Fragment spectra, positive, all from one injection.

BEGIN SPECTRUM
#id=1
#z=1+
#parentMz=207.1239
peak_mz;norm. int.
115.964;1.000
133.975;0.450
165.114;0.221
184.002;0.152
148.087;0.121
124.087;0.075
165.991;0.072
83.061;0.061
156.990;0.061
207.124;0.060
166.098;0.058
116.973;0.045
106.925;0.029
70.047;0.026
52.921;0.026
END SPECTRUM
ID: Ion formula C10H15N4O+; adduct and structure open. A better scan would help confirm this. Some main peaks are unassigned, so the spectrum may be mixed. Observed at 521 s.

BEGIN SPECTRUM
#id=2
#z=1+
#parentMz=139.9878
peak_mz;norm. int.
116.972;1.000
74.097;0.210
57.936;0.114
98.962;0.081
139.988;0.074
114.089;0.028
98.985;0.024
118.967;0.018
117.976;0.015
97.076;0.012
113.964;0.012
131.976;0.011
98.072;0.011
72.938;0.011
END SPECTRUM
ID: Reads as inorganic or metal-containing ion. Estimated probability 0.80. Observed at 524 s.

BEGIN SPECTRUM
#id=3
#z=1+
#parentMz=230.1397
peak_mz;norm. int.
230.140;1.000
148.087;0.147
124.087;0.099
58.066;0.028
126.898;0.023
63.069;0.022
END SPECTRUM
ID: Best ion formula, uncertain: C12H16N5+. Estimated probability 0.59. Observed at 529 s.
Peak formulas, by exact mass: 58.066 C3H8N+; 124.087 C6H10N3+; 148.087 C8H10N3+ (loss of C4H6N2); 230.140 precursor

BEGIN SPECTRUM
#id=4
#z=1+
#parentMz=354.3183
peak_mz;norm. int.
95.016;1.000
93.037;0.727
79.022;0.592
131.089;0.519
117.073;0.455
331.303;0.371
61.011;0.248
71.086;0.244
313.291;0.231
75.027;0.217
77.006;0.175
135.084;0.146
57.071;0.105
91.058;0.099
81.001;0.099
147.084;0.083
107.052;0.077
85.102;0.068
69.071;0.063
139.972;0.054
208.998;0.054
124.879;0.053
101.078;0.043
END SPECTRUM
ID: Low-mass fragments fit 85.102 C6H13+, 71.086 C5H11+. Observed at 530 s.

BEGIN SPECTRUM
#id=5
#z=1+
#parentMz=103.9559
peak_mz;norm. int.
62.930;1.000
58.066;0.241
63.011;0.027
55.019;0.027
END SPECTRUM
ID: Reads as inorganic or metal-containing ion. A better scan would help confirm this. Estimated probability 0.71. Observed at 531 s.

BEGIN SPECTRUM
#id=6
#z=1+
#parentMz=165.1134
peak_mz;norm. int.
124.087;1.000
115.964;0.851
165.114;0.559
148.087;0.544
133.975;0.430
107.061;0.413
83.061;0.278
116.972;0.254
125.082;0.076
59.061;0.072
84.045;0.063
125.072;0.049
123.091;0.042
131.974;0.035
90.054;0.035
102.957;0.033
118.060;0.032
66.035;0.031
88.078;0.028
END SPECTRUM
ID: Best ion formula, uncertain: C8H13N4+. Estimated probability 0.88. Observed at 534 s.
Peak formulas, by exact mass: 59.061 C2H7N2+; 83.061 C4H7N2+ (loss of C4H6N2); 107.061 C6H7N2+ (loss of C2H6N2); 123.091 C7H11N2+ (loss of CH2N2); 124.087 C6H10N3+ (loss of C2H3N); 125.082 C5H9N4+ (loss of C3H4); 148.087 C8H10N3+ (loss of NH3); 165.114 precursor

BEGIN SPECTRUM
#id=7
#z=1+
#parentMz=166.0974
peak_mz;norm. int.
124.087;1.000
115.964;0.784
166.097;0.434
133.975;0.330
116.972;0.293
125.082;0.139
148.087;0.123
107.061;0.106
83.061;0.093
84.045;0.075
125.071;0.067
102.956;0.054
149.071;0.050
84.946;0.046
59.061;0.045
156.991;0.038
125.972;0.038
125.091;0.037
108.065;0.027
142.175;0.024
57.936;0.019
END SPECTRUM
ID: Ion formula C8H12N3O+; adduct and structure open. A better scan would help confirm this. Observed at 536 s.

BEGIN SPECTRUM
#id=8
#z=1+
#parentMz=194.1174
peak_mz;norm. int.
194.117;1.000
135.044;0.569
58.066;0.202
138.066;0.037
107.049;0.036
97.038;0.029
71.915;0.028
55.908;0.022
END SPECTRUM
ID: [M]+ of C11H16NO2; best candidate, uncertain: (4-carboxyphenyl)methyl-trimethylazanium, C[N+](C)(C)Cc1ccc(C(=O)O)cc1. Estimated probability 0.57. Observed at 537 s.
Peak formulas, by exact mass: 58.066 C3H8N+; 107.049 C7H7O+ (loss of C4H9NO); 135.044 C8H7O2+ (loss of C3H9N); 194.117 precursor
Candidates for C11H16NO2 [M]+, with the chance of each: (4-carboxyphenyl)methyl-trimethylazanium, C[N+](C)(C)Cc1ccc(C(=O)O)cc1: 0.57; (3-carboxyphenyl)methyl-trimethylazanium, C[N+](C)(C)Cc1cccc(C(=O)O)c1: 0.06; something else: 0.37

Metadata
Source: Rattus norvegicus
Instrument: Q Exactive
This injection: strain: Sprague Dawley; method: C18 reverse phase, positive mode, Q Exactive; material: feces; latitude and longitude as deposited: 42.06 N, 87.67 W; treatment: control diet; extract: methanol-water methanol-water (1:1); time: time point 2
Study: ONR Primary - Stool and Plasma
Tags: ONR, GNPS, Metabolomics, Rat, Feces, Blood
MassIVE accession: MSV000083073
